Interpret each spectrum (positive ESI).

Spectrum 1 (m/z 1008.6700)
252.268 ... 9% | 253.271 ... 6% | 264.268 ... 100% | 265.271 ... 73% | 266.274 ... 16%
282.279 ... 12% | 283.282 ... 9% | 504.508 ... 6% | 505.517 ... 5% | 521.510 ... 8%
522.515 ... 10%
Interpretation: Likely formula C52H97NO18 ([M+H-H2O]+, ion C52H96NO17+). What was isolated is the M+2 isotope of that ion. Estimated probability 0.70. Observed at 3032 s.

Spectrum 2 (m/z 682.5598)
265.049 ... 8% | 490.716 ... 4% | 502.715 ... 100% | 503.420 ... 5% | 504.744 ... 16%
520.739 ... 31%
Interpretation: Reads as inorganic or metal-containing ion. Estimated probability 0.80. Observed at 3198 s.

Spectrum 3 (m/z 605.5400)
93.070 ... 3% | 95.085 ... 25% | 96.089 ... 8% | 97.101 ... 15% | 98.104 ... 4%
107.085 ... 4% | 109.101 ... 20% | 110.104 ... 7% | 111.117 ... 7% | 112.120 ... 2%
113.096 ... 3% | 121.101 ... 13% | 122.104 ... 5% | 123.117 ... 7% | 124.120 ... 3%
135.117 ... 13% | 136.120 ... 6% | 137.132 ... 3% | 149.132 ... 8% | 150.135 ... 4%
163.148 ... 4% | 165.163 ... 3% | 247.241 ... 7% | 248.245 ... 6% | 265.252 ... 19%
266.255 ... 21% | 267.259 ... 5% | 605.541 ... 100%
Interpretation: By mass alone: 149.132 C11H17+, 135.117 C10H15+, 123.117 C9H15+, 121.101 C9H13+, 111.117 C8H15+, 109.101 C8H13+, 97.101 C7H13+, 95.085 C7H11+. Formula: undetermined. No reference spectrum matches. Observed at 3040 s.

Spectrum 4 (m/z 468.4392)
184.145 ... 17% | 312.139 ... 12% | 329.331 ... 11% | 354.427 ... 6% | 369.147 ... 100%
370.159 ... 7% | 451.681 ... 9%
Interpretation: The ion is C29H58NO3+. A better scan would help confirm this. Observed at 3139 s.

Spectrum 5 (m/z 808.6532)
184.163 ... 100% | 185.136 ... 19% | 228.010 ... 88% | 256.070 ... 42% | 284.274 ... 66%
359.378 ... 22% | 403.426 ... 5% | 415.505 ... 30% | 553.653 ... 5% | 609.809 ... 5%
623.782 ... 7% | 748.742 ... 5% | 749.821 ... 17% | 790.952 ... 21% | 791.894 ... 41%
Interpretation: Best ion formula, uncertain: C44H90NO11+. A better scan would help confirm this. Much of the strong signal is not assigned to this ion. Observed at 3134 s.

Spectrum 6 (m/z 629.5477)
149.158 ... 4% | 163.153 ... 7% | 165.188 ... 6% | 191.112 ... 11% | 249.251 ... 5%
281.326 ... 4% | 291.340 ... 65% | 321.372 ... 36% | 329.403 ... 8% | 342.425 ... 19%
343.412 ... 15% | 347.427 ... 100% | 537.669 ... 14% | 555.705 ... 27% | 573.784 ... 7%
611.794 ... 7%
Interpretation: The ion is C41H73O4+. A better scan would help confirm this. Observed at 3091 s.

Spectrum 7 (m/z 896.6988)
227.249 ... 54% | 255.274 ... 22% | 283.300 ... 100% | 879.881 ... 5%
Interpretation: [M+NH4]+ of C48H94O13; a weak lead is CCCCCCCCCCCCCCCC(=O)OCCOCCOCCOCCOCCOCCOCCOCCOCCOCCOC(=O)CCCCCCCCCCC or something close to it. A better scan would help confirm this. Estimated probability 0.55. Observed at 3029 s.
Possible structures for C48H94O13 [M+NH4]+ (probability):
CCCCCCCCCCCCCCCC(=O)OCCOCCOCCOCCOCCOCCOCCOCCOCCOCCOC(=O)CCCCCCCCCCC 0.55
none of these 0.45

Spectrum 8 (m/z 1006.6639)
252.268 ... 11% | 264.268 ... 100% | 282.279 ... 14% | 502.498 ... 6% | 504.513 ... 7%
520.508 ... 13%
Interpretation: [M+H-H2O]+ of C52H97NO18; a weak lead is iGb3Cer d18:1/16:0, CCCCCCCCCCCCCC=CC(O)C(COC1OC(CO)C(OC2OC(CO)C(O)C(OC3OC(CO)C(O)C(O)C3O)C2O)C(O)C1O)NC(=O)CCCCCCCCCCCCCCC or something close to it. Class: Sphingolipids. Estimated probability 0.53. Observed at 3024 s.
Possible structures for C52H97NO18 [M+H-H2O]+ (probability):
CCCCCCCCCCCCCC=CC(O)C(COC1OC(CO)C(OC2OC(CO)C(OC3OC(CO)C(O)C(O)C3O)C(O)C2O)C(O)C1O)NC(=O)CCCCCCCCCCCCCCC 0.24
iGb3Cer d18:1/16:0, CCCCCCCCCCCCCC=CC(O)C(COC1OC(CO)C(OC2OC(CO)C(O)C(OC3OC(CO)C(O)C(O)C3O)C2O)C(O)C1O)NC(=O)CCCCCCCCCCCCCCC 0.06
CCCCCCCCCCCCCC=CC(O)C(COC1OC(COC2OC(COC3OC(CO)C(O)C(O)C3O)C(O)C(O)C2O)C(O)C(O)C1O)NC(=O)CCCCCCCCCCCCCCC 0.04
none of these 0.66

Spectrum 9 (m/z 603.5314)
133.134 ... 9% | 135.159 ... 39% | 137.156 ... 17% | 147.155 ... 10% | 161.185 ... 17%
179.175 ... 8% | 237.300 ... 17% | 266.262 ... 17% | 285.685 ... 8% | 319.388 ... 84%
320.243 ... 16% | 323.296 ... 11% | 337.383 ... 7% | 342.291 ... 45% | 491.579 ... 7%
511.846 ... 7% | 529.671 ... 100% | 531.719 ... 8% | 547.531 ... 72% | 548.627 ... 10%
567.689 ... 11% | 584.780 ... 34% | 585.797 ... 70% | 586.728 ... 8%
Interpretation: Best ion formula, uncertain: C39H71O4+. Observed at 3188 s.

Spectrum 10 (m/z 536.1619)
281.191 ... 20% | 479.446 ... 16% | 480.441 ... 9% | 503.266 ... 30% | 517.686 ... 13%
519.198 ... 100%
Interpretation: Reads as siloxane background ion. A better scan would help confirm this. Estimated probability 0.85. Observed at 3020 s.

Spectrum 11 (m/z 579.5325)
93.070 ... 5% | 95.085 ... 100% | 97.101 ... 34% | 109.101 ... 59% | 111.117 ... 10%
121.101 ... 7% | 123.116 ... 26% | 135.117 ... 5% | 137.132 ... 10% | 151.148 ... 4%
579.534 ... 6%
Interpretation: Best ion formula, uncertain: C37H71O4+. Observed at 3199 s.

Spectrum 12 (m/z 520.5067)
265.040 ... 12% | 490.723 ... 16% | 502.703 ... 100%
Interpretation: The ion is C34H66NO2+. A better scan would help confirm this. Much of the strong signal is not assigned to this ion. Observed at 3028 s.

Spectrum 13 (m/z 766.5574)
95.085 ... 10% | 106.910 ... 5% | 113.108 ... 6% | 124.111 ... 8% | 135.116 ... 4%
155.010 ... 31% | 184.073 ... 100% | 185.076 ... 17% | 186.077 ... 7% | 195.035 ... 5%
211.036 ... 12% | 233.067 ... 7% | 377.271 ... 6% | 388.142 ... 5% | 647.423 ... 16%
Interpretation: A weak lead: PE 35:0;O2, C40H80NO10P, [M+H]+. Estimated probability 0.62. Observed at 3059 s.

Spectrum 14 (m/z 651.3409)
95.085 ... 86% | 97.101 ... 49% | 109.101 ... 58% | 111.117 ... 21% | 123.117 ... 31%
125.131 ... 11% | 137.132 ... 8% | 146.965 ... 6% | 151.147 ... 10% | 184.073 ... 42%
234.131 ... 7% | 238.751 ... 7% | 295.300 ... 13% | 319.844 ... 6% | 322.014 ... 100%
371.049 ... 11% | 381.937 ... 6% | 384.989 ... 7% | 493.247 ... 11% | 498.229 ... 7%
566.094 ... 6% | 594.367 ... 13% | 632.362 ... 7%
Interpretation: By mass alone: 151.147 C11H19+, 137.132 C10H17+, 125.131 C9H17+, 123.117 C9H15+, 111.117 C8H15+, 109.101 C8H13+, 97.101 C7H13+, 95.085 C7H11+. Formula: undetermined. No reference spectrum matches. Observed at 3158 s.

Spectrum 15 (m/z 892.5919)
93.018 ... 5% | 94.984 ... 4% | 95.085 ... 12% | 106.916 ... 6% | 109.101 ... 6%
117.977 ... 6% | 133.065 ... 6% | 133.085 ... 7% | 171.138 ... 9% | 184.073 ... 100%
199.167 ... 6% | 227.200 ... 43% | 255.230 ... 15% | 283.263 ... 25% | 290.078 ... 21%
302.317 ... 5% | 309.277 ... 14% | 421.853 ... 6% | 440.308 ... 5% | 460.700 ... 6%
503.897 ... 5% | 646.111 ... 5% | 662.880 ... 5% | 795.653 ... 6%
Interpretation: By mass alone: 109.101 C8H13+, 95.085 C7H11+. Formula: undetermined. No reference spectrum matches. Observed at 3135 s.

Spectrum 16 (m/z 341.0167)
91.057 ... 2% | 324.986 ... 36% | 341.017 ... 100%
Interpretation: Candidate ion formulas, none certain: C14H14ClN2O2S2+ 0.23. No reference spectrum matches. Observed at 3076 s.

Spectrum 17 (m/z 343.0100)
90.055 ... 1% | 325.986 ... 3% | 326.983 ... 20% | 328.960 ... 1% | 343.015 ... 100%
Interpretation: Reads as inorganic or metal-containing ion. Estimated probability 0.80. Observed at 3085 s.

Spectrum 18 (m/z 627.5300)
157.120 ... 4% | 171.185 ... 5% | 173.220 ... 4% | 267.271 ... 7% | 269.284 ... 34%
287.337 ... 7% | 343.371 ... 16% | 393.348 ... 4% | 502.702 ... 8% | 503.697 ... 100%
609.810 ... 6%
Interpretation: Best ion formula, uncertain: C41H71O4+. A better scan would help confirm this. Much of the strong signal is not assigned to this ion. Observed at 3093 s.

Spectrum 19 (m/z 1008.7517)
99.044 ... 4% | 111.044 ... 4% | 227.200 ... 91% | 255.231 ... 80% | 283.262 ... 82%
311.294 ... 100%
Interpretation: Best ion formula, uncertain: C54H106NO15+. Estimated probability 0.51. Observed at 3175 s.

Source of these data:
Species: Homo sapiens
Mass spectrometer: LTQ Orbitrap Velos
Time: 36 h
Material: primary human airway epithelial cells
Treatment: icMERS-CoV infection
Method: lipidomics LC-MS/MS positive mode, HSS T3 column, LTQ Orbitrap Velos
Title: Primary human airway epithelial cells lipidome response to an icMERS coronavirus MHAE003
